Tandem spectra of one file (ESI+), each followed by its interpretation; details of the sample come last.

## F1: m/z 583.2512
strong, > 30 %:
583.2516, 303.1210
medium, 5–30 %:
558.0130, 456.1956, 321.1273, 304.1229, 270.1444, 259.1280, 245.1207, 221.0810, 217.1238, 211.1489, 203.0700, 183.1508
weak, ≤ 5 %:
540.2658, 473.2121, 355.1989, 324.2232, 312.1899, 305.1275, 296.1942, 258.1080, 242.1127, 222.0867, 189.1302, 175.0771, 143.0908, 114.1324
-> Tentative composition C30H40NaO10+. Observed at 5.1 min.
Peaks:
- 175.0771: C11H11O2+
- 211.1489: C16H19+
- 217.1238: C14H17O2+
- 303.1210: C15H20NaO5+
- 355.1989: C15H31O9+
- 583.2516: C30H40NaO10+ precursor

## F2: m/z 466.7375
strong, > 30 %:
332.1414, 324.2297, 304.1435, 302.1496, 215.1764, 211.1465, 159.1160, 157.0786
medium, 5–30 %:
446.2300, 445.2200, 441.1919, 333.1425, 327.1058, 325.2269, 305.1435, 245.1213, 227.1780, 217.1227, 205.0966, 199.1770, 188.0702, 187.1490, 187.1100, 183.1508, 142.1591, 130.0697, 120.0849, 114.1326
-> Fragments with one fitting formula: 142.1591 C9H20N+. No formula scored well. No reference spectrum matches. Observed at 4.6 min.

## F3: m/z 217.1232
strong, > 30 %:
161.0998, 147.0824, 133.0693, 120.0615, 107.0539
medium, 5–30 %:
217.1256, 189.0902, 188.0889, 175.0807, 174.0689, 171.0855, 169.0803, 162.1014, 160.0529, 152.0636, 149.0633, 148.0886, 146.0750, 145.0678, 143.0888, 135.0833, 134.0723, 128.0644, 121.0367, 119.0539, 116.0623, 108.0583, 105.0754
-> Tentative composition C14H17O2+. A better scan would help confirm this. Some main peaks are unassigned, so the spectrum may be mixed. Observed at 5.3 min.

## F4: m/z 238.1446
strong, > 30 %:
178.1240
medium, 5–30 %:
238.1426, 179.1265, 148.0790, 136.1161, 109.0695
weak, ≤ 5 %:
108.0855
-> C13H20NO3+; most likely C13H19NO3 as [M+H]+. No structure assigned. A better scan would help confirm this. Observed at 4.7 min.
Peaks:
- 178.1240: C11H16NO+ (C2H4O2 lost)
- 238.1426: C13H20NO3+ precursor

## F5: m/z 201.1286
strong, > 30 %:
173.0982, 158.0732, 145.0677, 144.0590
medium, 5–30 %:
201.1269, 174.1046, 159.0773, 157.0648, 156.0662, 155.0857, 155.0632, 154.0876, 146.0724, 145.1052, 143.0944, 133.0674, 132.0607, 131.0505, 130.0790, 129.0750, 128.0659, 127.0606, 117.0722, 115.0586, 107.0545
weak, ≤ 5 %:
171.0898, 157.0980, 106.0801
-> Tentative composition C14H17O+. The call may need more than this one scan. Observed at 5.1 min.
Peaks:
- 131.0505: C9H7O+ (C5H10 lost)
- 144.0590: C10H8O+•
- 155.0857: C12H11+ (C2H6O lost)
- 158.0732: C11H10O+•
- 173.0982: C12H13O+ (C2H4 lost)
- 174.1046: C12H14O+•
- 201.1269: C14H17O+ precursor

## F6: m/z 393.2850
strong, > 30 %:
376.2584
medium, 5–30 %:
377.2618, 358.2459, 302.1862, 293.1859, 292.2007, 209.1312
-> Tentative composition C21H37N4O3+. A better scan would help confirm this. Observed at 5.2 min.

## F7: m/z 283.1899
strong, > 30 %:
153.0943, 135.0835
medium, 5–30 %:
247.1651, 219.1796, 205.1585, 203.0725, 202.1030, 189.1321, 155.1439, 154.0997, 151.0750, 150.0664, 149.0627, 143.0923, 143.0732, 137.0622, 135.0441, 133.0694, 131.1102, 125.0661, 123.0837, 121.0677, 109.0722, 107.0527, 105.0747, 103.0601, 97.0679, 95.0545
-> The ion is C16H27O4+. Some main peaks are unassigned, so the spectrum may be mixed. Observed at 4.7 min.

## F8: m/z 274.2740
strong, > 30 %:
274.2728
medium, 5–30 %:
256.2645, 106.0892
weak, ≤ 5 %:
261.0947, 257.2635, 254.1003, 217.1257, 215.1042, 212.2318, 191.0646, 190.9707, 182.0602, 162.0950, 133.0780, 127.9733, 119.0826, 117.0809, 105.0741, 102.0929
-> Precursor loses H2O to 256.2645. Fragments with one fitting formula: 102.0929 C5H12NO+. No formula scored well. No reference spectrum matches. Observed at 4.9 min.

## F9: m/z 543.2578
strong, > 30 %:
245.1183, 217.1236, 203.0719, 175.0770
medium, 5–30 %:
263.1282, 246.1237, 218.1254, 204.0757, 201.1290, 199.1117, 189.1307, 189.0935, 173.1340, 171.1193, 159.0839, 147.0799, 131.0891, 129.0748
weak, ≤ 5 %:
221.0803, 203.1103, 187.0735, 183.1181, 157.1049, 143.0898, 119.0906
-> Tentative composition C30H39O9+. Observed at 5.1 min.
Peaks:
- 173.1340: C13H17+
- 175.0770: C11H11O2+
- 183.1181: C14H15+
- 189.0935: C12H13O2+
- 199.1117: C14H15O+
- 201.1290: C14H17O+
- 203.0719: C12H11O3+
- 217.1236: C14H17O2+
- 245.1183: C15H17O3+
- 263.1282: C15H19O4+
Ranked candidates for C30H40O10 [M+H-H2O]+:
- aspergilloid A, CC(C)C1CCC2=C(C(=O)OC2)C1C=C(CO)C(=O)OCC1(O)CCC(C(C)C)C2C=C(C(=O)O)COC(=O)C21 0.06
- CC(C)C1CCC(O)(COC(=O)C2=CC3C(C(C)C)CCC4(CO4)C3C(=O)OC2)C2C(=O)OCC(C(=O)O)=CC12 0.04
- none of these 0.90

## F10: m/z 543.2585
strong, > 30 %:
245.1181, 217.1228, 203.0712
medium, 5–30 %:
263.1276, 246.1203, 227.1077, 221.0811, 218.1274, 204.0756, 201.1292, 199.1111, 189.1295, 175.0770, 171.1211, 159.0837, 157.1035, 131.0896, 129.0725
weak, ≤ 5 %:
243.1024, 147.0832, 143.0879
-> Tentative composition C30H39O9+. Observed at 5.1 min.
Peaks:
- 175.0770: C11H11O2+
- 189.1295: C13H17O+
- 201.1292: C14H17O+
- 203.0712: C12H11O3+
- 217.1228: C14H17O2+
- 221.0811: C12H13O4+
- 227.1077: C15H15O2+
- 243.1024: C15H15O3+
- 245.1181: C15H17O3+
- 263.1276: C15H19O4+
Ranked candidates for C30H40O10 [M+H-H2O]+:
- aspergilloid A, CC(C)C1CCC2=C(C(=O)OC2)C1C=C(CO)C(=O)OCC1(O)CCC(C(C)C)C2C=C(C(=O)O)COC(=O)C21 0.06
- CC(C)C1CCC(O)(COC(=O)C2=CC3C(C(C)C)CCC4(CO4)C3C(=O)OC2)C2C(=O)OCC(C(=O)O)=CC12 0.04
- none of these 0.90

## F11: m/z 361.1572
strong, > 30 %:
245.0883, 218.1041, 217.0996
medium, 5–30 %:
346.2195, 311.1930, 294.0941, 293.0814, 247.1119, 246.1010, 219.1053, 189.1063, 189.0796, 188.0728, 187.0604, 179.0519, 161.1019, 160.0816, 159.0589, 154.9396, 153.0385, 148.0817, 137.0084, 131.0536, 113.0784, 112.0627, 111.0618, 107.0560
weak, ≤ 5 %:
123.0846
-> Likely Fusaperazine E, CSC1C(=O)N(C)C(=Cc2ccc(OCC=C(C)C)cc2)C(=O)N1C or a close isomer (C19H24N2O3S, [M+H]+). Likely class: Carboxylic acids and derivatives. Observed at 5.0 min.
Peaks:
- 131.0536: C6H11OS+
- 153.0385: C8H9OS+
- 159.0589: C6H11N2OS+
- 188.0728: C11H10NO2+ (C8H15NOS lost)
- 189.1063: C8H17N2OS+ (C11H8O2 lost)
- 217.0996: C12H13N2O2+ (C7H12OS lost)
- 245.0883: C14H15NOS+•
- 246.1010: C13H14N2O3+•
- 294.0941: C18H16NOS+ (CH9NO2 lost)
Ranked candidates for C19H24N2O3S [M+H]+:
- Fusaperazine E, CSC1C(=O)N(C)C(=Cc2ccc(OCC=C(C)C)cc2)C(=O)N1C 0.39
- none of these 0.61

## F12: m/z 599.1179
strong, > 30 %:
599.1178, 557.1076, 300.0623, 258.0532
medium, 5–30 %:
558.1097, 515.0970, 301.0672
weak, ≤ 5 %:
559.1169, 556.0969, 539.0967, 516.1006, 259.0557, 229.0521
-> Tentative composition C32H23O12+. Likely class: Naphthopyrans. Observed at 4.8 min.
Peaks:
- 229.0521: C13H9O4+
- 258.0532: C14H10O5+•
- 300.0623: C16H12O6+•
- 515.0970: C28H19O10+ (C4H4O2 lost)
- 539.0967: C30H19O10+ (C2H4O2 lost)
- 557.1076: C30H21O11+ (C2H2O lost)
- 599.1178: C32H23O12+ precursor

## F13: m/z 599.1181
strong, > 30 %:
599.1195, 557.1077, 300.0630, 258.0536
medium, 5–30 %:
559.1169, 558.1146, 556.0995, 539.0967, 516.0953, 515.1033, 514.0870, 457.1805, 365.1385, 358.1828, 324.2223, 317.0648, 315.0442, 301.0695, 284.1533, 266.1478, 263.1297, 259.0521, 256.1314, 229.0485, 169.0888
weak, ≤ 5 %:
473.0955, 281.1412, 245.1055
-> Tentative composition C32H23O12+. Observed at 4.9 min.
Peaks:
- 258.0536: C14H10O5+•
- 300.0630: C16H12O6+•
- 317.0648: C16H13O7+
- 515.1033: C28H19O10+ (C4H4O2 lost)
- 539.0967: C30H19O10+ (C2H4O2 lost)
- 556.0995: C30H20O11+•
- 557.1077: C30H21O11+ (C2H2O lost)
- 558.1146: C30H22O11+•
- 599.1195: C32H23O12+ precursor

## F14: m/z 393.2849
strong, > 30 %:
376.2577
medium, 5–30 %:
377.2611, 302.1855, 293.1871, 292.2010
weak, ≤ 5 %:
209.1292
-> Tentative composition C21H37N4O3+. Another ion of the same compound would help confirm this. Observed at 5.2 min.

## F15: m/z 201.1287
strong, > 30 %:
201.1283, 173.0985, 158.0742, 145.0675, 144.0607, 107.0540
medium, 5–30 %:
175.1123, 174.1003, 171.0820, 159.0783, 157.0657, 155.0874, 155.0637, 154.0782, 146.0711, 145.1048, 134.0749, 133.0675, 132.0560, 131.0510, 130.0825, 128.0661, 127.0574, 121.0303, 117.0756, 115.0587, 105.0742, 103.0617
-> Tentative composition C14H17O+. Possibly formed in the source. Some main peaks are unassigned, so the spectrum may be mixed. Observed at 5.3 min.

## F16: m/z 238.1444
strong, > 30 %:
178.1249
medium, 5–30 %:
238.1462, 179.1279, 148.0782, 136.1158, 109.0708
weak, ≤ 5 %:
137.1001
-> C13H20NO3+; most likely C13H19NO3 as [M+H]+. No structure assigned. A better scan would help confirm this. Observed at 4.7 min.
Peaks:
- 178.1249: C11H16NO+ (C2H4O2 lost)
- 238.1462: C13H20NO3+ precursor

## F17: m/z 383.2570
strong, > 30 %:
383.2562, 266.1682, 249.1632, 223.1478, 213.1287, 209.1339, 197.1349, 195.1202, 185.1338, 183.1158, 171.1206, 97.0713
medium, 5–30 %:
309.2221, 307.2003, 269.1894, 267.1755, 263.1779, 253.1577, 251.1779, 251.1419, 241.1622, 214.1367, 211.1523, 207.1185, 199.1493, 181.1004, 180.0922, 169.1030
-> Fragments with one fitting formula: 169.1030 C13H13+. No formula scored well. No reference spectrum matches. Observed at 5.1 min.

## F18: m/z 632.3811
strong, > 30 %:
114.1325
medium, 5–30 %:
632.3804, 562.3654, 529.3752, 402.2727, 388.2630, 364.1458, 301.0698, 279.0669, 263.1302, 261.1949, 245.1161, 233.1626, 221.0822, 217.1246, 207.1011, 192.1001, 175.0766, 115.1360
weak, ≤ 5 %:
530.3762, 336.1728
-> C36H50N5O5+; most likely C36H49N5O5 as [M+H]+. No structure assigned. Some main peaks are unassigned, so the spectrum may be mixed. Observed at 4.8 min.

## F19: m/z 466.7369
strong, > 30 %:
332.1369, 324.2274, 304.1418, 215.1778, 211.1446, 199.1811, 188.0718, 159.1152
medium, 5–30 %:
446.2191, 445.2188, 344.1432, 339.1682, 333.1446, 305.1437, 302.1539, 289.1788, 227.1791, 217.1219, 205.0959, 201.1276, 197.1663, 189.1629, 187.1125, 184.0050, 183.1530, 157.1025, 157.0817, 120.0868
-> Tentative composition C12H2BrCl6O2+. Some main peaks are unassigned, so the spectrum may be mixed. Observed at 4.7 min.

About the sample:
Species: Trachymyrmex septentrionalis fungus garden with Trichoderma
MS platform: impact
Preparation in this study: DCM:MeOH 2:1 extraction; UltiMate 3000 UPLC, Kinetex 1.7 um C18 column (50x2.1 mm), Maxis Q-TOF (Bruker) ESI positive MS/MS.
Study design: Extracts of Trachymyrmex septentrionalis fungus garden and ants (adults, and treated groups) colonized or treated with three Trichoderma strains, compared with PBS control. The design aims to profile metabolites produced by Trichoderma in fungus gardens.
Treatment: Trichoderma sp. JKS1884
Material: fungus garden
Extract: dichloromethane-methanol 2:1
Study: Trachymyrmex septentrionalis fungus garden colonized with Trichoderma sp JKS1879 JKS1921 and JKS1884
